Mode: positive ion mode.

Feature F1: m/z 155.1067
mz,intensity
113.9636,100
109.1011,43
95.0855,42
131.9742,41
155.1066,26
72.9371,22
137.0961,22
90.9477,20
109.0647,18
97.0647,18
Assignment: C9H15O2+; most likely C9H14O2 as [M+H]+. No structure assigned. Estimated probability 0.87. Observed at 6.5 min.
Annotated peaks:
95.0855: C7H11+
97.0647: C6H9O+
109.0647: C7H9O+
109.1011: C8H13+
155.1066: precursor

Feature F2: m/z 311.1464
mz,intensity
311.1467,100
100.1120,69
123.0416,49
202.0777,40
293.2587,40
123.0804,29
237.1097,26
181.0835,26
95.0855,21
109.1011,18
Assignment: Ion formula probably C14H24NaO6+. This ion alone may not settle the call. Estimated probability 0.80. Observed at 6.6 min.
Annotated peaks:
95.0855: C7H11+
109.1011: C8H13+
123.0416: C5H8NaO2+
181.0835: C8H14NaO3+
237.1097: C11H18NaO4+
311.1467: precursor

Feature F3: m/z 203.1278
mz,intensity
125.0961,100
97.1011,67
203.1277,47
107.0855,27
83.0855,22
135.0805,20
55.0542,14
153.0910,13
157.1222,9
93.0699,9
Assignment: Tentatively COC(=O)CCCCCCCC(=O)O (C10H18O4, [M+H]+). Estimated probability 0.65. Observed at 6.6 min.
Annotated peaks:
55.0542: C4H7+
83.0855: C6H11+
93.0699: C7H9+
97.1011: C7H13+
107.0855: C8H11+
135.0805: C9H11O+
153.0910: C9H13O2+
157.1222: C9H17O2+
203.1277: precursor
Chance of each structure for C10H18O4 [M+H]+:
COC(=O)CCCCCCCC(=O)O: 65%
Sebacic acid, O=C(O)CCCCCCCCC(=O)O: 9%
none of these: 26%

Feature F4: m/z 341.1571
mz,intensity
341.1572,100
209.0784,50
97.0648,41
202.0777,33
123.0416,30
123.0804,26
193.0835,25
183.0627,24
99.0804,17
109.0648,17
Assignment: C15H26NaO7+; most likely C15H26O7 as [M+Na]+. No structure assigned. Estimated probability 0.76. Observed at 6.6 min.
Annotated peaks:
97.0648: C6H9O+
99.0804: C6H11O+
109.0648: C7H9O+
123.0416: C5H8NaO2+
183.0627: C7H12NaO4+
193.0835: C9H14NaO3+
209.0784: C9H14NaO4+
341.1572: precursor

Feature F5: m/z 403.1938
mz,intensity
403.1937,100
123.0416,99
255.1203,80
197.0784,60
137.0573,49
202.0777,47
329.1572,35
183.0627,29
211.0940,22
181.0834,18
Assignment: Ion formula probably C17H32NaO9+. Estimated probability 0.64. Observed at 6.6 min.
Annotated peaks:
123.0416: C5H8NaO2+
137.0573: C6H10NaO2+
181.0834: C8H14NaO3+
183.0627: C7H12NaO4+
197.0784: C8H14NaO4+
211.0940: C9H16NaO4+
255.1203: C11H20NaO5+
329.1572: C14H26NaO7+
403.1937: precursor

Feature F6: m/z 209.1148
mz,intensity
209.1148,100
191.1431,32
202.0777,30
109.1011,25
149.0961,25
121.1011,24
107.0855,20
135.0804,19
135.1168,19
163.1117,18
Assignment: Ion formula probably C10H18NaO3+. A better scan would help confirm this. Estimated probability 0.87. Observed at 6.9 min.
Annotated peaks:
107.0855: C8H11+
109.1011: C8H13+
135.0804: C9H11O+
135.1168: C10H15+
149.0961: C10H13O+
209.1148: precursor

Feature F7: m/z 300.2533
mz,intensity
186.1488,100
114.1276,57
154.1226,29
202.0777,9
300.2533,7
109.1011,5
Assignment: Ion formula probably C17H34NO3+. Estimated probability 0.86. Observed at 7.0 min.
Annotated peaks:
109.1011: C8H13+
114.1276: C7H16N+
154.1226: C9H16NO+
186.1488: C10H20NO2+
300.2533: precursor

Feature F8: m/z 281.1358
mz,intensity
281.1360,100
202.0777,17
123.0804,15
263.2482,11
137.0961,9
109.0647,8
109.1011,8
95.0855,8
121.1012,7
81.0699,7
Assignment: Composition C13H22NaO5+; not identified further. This ion alone may not settle the call. Estimated probability 0.98. Observed at 7.0 min.
Annotated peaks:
81.0699: C6H9+
95.0855: C7H11+
109.0647: C7H9O+
109.1011: C8H13+
281.1360: precursor

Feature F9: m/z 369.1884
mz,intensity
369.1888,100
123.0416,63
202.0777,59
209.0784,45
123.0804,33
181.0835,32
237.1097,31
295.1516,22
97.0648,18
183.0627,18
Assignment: C17H30NaO7+; most likely C17H30O7 as [M+Na]+. No structure assigned. Estimated probability 0.80. Observed at 7.2 min.
Annotated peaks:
97.0648: C6H9O+
123.0416: C5H8NaO2+
181.0835: C8H14NaO3+
183.0627: C7H12NaO4+
209.0784: C9H14NaO4+
237.1097: C11H18NaO4+
295.1516: C14H24NaO5+
369.1888: precursor

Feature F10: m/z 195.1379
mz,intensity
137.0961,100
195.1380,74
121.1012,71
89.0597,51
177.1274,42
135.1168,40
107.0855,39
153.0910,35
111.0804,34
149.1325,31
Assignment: C12H19O2+; most likely C12H18O2 as [M+H]+. No structure assigned. Estimated probability 0.87. Observed at 7.4 min.
Annotated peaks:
107.0855: C8H11+
111.0804: C7H11O+
135.1168: C10H15+
149.1325: C11H17+
153.0910: C9H13O2+
177.1274: C12H17O+
195.1380: precursor

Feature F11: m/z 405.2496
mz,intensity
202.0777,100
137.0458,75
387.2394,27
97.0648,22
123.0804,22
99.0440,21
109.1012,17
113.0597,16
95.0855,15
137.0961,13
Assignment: C21H33N4O4+; most likely C21H32N4O4 as [M+H]+. No structure assigned. A better scan would help confirm this. Estimated probability 0.75. Observed at 7.5 min.
Annotated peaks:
95.0855: C7H11+
97.0648: C6H9O+
99.0440: C5H7O2+
109.1012: C8H13+
113.0597: C6H9O2+
137.0458: C5H5N4O+
387.2394: C21H31N4O3+

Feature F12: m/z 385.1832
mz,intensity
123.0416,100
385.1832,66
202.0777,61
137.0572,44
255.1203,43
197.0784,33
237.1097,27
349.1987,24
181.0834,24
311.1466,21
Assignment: Ion formula probably C17H30NaO8+. Estimated probability 0.62. Observed at 7.5 min.
Annotated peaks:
123.0416: C5H8NaO2+
137.0572: C6H10NaO2+
181.0834: C8H14NaO3+
197.0784: C8H14NaO4+
237.1097: C11H18NaO4+
255.1203: C11H20NaO5+
311.1466: C14H24NaO6+
385.1832: precursor

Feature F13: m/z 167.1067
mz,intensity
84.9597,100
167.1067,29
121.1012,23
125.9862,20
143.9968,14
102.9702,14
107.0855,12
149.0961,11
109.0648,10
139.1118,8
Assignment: Composition C10H15O2+; not identified further. Much of the strong signal is not assigned to this ion. Observed at 7.6 min.

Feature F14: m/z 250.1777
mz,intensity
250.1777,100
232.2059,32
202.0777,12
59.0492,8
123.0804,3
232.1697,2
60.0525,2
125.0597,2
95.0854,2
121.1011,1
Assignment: Composition C13H25NNaO2+; not identified further. This ion alone may not settle the call. Observed at 7.6 min.

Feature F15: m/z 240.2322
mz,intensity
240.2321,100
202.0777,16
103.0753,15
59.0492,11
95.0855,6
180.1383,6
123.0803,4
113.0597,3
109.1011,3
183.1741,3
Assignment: Ion formula probably C15H30NO+. The call may need more than this one scan. Observed at 7.9 min.

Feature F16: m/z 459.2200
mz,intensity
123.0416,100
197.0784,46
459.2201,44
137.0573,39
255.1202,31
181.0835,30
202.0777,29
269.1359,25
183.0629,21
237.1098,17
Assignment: C20H36NaO10+; most likely C20H36O10 as [M+Na]+. No structure assigned. Estimated probability 0.75. Observed at 8.1 min.
Annotated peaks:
123.0416: C5H8NaO2+
137.0573: C6H10NaO2+
181.0835: C8H14NaO3+
183.0629: C7H12NaO4+
197.0784: C8H14NaO4+
237.1098: C11H18NaO4+
255.1202: C11H20NaO5+
269.1359: C12H22NaO5+
459.2201: precursor

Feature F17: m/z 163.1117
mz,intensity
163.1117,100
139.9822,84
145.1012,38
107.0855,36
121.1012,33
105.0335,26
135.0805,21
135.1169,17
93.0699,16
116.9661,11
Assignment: Ion formula probably C11H15O+. Estimated probability 0.84. Observed at 8.1 min.
Annotated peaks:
93.0699: C7H9+
105.0335: C7H5O+
107.0855: C8H11+
135.0805: C9H11O+
135.1169: C10H15+
145.1012: C11H13+
163.1117: precursor

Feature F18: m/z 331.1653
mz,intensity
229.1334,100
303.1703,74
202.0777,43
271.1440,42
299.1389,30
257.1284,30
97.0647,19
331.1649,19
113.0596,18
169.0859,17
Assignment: Ion formula probably C18H23N2O4+. A better scan would help confirm this. Estimated probability 0.72. Observed at 8.1 min.
Annotated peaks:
97.0647: C6H9O+
113.0596: C6H9O2+
169.0859: C9H13O3+
229.1334: C14H17N2O+
257.1284: C15H17N2O2+
271.1440: C16H19N2O2+
299.1389: C17H19N2O3+
303.1703: C17H23N2O3+
331.1649: precursor
Chance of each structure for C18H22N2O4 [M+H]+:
CCC1=C(C)C(=O)NC1=Cc1[nH]c(C=O)c(CCC(=O)OC)c1C: 14%
CCC1=C(C)C(=Cc2[nH]c(C=O)c(CCC(=O)OC)c2C)NC1=O: 7%
none of these: 79%

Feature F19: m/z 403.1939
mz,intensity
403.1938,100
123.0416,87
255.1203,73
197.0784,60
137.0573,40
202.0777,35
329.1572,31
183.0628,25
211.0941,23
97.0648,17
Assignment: Ion formula probably C17H32NaO9+. Estimated probability 0.64. Observed at 8.1 min.
Annotated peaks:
97.0648: C6H9O+
123.0416: C5H8NaO2+
137.0573: C6H10NaO2+
183.0628: C7H12NaO4+
197.0784: C8H14NaO4+
211.0941: C9H16NaO4+
255.1203: C11H20NaO5+
329.1572: C14H26NaO7+
403.1938: precursor

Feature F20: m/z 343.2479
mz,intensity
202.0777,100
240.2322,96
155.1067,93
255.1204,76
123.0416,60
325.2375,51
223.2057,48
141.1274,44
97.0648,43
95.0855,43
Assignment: C19H35O5+; most likely C19H34O5 as [M+H]+. No structure assigned. Estimated probability 0.76. Observed at 8.2 min.
Annotated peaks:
95.0855: C7H11+
97.0648: C6H9O+
141.1274: C9H17O+
155.1067: C9H15O2+
223.2057: C15H27O+
325.2375: C19H33O4+

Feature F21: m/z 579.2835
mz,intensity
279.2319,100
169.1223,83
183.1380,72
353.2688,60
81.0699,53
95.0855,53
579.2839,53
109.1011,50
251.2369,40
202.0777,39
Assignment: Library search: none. Ranked ion formulas (unconfirmed): C27H47O11S+, score 0.78; C27H49O9P2+, score 0.09. The first would be C27H46O11S as [M+H]+. If C27H47O11S+: fragments: 353.2688 C21H37O4+, 279.2319 C18H31O2+, 251.2369 C17H31O+, 183.1380 C11H19O2+, 169.1223 C10H17O2+, 109.1011 C8H13+, 95.0855 C7H11+, 81.0699 C6H9+. Observed at 8.6 min.

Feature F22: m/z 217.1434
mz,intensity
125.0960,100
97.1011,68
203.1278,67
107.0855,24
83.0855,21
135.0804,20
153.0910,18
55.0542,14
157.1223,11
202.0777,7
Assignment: [M+H]+ of C11H20O4, probably Dimethyl azelate, COC(=O)CCCCCCCC(=O)OC. Likely class: Fatty Acyls. Estimated probability 0.71. Observed at 8.7 min.
Annotated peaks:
55.0542: C4H7+
83.0855: C6H11+
97.1011: C7H13+
107.0855: C8H11+
135.0804: C9H11O+
153.0910: C9H13O2+
157.1223: C9H17O2+ (piece *CCCCCCCC(=O)OC)
203.1278: C10H19O4+
Chance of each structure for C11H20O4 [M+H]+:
Dimethyl azelate, COC(=O)CCCCCCCC(=O)OC: 71%
10-Methoxy-10-oxodecanoic acid, COC(=O)CCCCCCCCC(=O)O: 4%
none of these: 25%

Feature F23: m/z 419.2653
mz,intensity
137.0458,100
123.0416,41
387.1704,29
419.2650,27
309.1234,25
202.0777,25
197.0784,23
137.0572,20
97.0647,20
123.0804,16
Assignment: C22H35N4O4+; most likely C22H34N4O4 as [M+H]+. No structure assigned. A better scan would help confirm this. Estimated probability 0.80. Observed at 8.7 min.
Annotated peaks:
97.0647: C6H9O+
137.0458: C5H5N4O+
419.2650: precursor

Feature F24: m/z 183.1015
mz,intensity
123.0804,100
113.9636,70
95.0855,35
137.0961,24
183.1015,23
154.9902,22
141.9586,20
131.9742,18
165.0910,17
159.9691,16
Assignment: C10H15O3+; most likely C10H14O3 as [M+H]+. No structure assigned. Estimated probability 0.85. Observed at 8.8 min.
Annotated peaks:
95.0855: C7H11+
165.0910: C10H13O2+
183.1015: precursor

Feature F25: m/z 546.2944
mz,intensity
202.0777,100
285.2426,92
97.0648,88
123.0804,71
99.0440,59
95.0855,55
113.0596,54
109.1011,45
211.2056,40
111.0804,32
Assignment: C23H48NO11S+; most likely C23H44O11S as [M+NH4]+. No structure assigned. A better scan would help confirm this. Estimated probability 0.77. Observed at 9.1 min.
Annotated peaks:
95.0855: C7H11+
97.0648: C6H9O+
99.0440: C5H7O2+
109.1011: C8H13+
111.0804: C7H11O+
113.0596: C6H9O2+
211.2056: C14H27O+
285.2426: C17H33O3+

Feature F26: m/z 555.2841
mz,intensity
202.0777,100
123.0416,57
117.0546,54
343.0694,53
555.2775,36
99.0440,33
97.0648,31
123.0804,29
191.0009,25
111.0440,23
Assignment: C25H47O11S+; most likely C25H46O11S as [M+H]+. No structure assigned. A better scan would help confirm this. Estimated probability 0.77. Observed at 9.1 min.
Annotated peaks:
97.0648: C6H9O+
99.0440: C5H7O2+
111.0440: C6H7O2+
117.0546: C5H9O3+
191.0009: C6H7O5S+
343.0694: C11H19O10S+
555.2775: precursor

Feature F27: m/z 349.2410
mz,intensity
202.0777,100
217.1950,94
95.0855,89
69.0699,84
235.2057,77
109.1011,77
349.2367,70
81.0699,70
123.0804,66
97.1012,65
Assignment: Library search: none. Formula: undetermined. Low-mass fragments fit 109.1011 C8H13+, 97.1012 C7H13+, 95.0855 C7H11+, 81.0699 C6H9+, 69.0699 C5H9+. Observed at 9.2 min.

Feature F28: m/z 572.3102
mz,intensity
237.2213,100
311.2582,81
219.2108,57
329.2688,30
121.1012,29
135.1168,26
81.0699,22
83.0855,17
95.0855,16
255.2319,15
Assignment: Likely the lipid SQMG 16:1 (C25H46O11S, [M+NH4]+). Estimated probability 0.79. Observed at 9.3 min.
Annotated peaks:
81.0699: C6H9+
83.0855: C6H11+
95.0855: C7H11+
135.1168: C10H15+
219.2108: C16H27+
237.2213: C16H29O+
255.2319: C16H31O2+
311.2582: C19H35O3+
329.2688: C19H37O4+

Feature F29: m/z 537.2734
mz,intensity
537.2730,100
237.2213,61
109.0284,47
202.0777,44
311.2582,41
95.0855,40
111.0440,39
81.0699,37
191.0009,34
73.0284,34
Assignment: Ion formula probably C25H45O10S+. This ion alone may not settle the call. Estimated probability 0.88. Observed at 9.3 min.
Annotated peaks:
73.0284: C3H5O2+
81.0699: C6H9+
95.0855: C7H11+
109.0284: C6H5O2+
111.0440: C6H7O2+
191.0009: C6H7O5S+
237.2213: C16H29O+
311.2582: C19H35O3+
537.2730: precursor

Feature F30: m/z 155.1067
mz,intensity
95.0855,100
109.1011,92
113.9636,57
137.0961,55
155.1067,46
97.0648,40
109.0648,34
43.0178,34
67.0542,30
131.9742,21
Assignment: C9H15O2+; most likely C9H14O2 as [M+H]+. No structure assigned. Estimated probability 0.84. Observed at 9.4 min.
Annotated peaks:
43.0178: C2H3O+
67.0542: C5H7+
95.0855: C7H11+
97.0648: C6H9O+
109.0648: C7H9O+
109.1011: C8H13+
155.1067: precursor

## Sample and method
Source given for the study: environmental samples
Sample metadata: method: laboratory 19; material: algae extract; extract: PPL solid-phase extraction
Title: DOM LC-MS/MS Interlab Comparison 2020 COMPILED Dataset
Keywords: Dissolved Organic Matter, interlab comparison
